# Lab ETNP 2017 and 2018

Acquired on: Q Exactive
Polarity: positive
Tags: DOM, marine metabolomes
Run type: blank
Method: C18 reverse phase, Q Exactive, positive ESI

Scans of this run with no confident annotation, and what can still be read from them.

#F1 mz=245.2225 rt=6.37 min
81.0700	31	C6H9+
85.0649	35	C5H9O+
95.0858	23	C7H11+
105.0702	7	C8H9+
107.0856	6	C8H11+
119.0856	11	C9H11+
121.1015	7	C9H13+
123.0804	9	C8H11O+
123.1166	9	C9H15+
147.1170	35
165.1275	34
183.1382	31
200.1645	100	C11H22NO2+ loss of C2H7N
201.1487	24
ID: Best ion formula, uncertain: C13H29N2O2+. This ion alone may not settle the call.

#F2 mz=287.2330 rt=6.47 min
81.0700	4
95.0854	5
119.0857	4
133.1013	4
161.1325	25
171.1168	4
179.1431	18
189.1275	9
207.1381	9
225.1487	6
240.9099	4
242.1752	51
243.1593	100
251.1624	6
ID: Best ion formula, uncertain: C15H31N2O3+. This ion alone may not settle the call. Much of the strong signal is not assigned to this ion.

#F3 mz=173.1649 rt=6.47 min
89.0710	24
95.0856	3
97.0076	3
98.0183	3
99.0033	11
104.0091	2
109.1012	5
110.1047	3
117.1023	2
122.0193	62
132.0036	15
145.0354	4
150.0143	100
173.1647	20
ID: Composition C9H21N2O+; not identified further. This scan alone may not settle the call. Much of the strong signal is not assigned to this ion.

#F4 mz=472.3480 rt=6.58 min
87.0442	6	C4H7O2+
89.0598	100	C4H9O2+
101.0599	3
103.0754	5	C5H11O2+
107.0702	3
115.0755	2
117.0544	4
117.0910	21	C6H13O2+
129.0905	2
147.1016	34	C7H15O3+
175.1326	8	C9H19O3+
205.1436	13	C10H21O4+
233.1744	3
455.3216	4
ID: C22H50NO9+; most likely C22H46O9 as [M+NH4]+. No structure assigned. Class: Organooxygen compounds.
Ranked candidates for C22H46O9 [M+NH4]+: CC(CO)OCC(C)OCC(C)OCC(C)OCC(C)OCC(C)OCCOCCO (in silico): 14% | none of these: 86%

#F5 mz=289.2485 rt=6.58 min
85.0285	9	C4H5O2+
86.0317	5
90.9767	11
97.0647	4	C6H9O+
109.1014	9	C8H13+
121.1012	7	C9H13+
139.1119	29	C9H15O+
155.1062	6	C9H15O2+
156.1384	66	C9H18NO+
157.1225	4	C9H17O2+
172.1333	16	C9H18NO2+
173.1171	18	C9H17O3+
174.1490	100	C9H20NO2+
244.1907	8	C13H26NO3+ loss of C2H7N
ID: Best ion formula, uncertain: C15H33N2O3+.

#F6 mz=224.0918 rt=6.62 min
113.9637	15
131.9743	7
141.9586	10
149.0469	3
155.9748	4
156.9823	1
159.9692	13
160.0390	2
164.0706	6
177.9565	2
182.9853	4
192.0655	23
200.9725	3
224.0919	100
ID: Composition C11H14NO4+; not identified further.

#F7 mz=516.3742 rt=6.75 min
87.0442	5	C4H7O2+
89.0598	58	C4H9O2+
101.0601	2
103.0753	5	C5H11O2+
107.0699	2
117.0910	7	C6H13O2+
120.9817	2
129.0905	2
133.0859	100	C6H13O3+
140.0682	2
191.1277	17	C9H19O4+
209.1399	2
249.1695	1
250.0871	2
ID: Best ion formula, uncertain: C24H54NO10+.
Ranked candidates for C24H50O10 [M+NH4]+: CC(CO)OCC(C)OCC(C)OCC(C)OCC(C)OCC(C)OCCOCCOCCO (in silico): 15% | none of these: 85%

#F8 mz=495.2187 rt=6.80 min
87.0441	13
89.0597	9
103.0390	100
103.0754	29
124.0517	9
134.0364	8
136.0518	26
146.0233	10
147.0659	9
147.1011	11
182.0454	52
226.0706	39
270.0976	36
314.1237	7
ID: Fragments with one fitting formula: 103.0754 C5H11O2+, 103.0390 C4H7O3+, 89.0597 C4H9O2+, 87.0441 C4H7O2+.
